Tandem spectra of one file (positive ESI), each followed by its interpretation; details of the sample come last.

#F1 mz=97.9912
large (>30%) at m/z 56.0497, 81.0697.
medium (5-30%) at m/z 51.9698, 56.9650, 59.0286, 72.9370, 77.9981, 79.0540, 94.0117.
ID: Formula: undetermined. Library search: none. tR 9.6 min.

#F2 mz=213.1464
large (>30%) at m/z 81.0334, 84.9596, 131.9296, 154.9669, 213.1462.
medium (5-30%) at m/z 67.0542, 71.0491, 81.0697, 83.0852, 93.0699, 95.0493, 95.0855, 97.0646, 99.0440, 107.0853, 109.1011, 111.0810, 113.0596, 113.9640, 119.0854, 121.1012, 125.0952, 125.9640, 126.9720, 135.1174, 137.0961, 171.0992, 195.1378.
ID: By mass alone: 107.0853 C8H11+, 83.0852 C6H11+, 81.0697 C6H9+. Formula: undetermined. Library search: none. tR 9.6 min.

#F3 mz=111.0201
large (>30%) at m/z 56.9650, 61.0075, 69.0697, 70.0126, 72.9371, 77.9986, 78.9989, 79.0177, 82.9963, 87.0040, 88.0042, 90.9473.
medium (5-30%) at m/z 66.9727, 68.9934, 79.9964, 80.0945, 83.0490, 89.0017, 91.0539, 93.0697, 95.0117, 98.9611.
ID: Formula: undetermined. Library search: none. tR 9.6 min.

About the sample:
The study covers: Aspergillaceae sp., Meruliaceae sp.
MS platform: Q Exactive Plus
Material: unwetted wood shavings
Extract: 50/50 methanol/water
Project: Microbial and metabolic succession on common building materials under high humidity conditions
Keywords: metabolomics, built environment, wood
Accession: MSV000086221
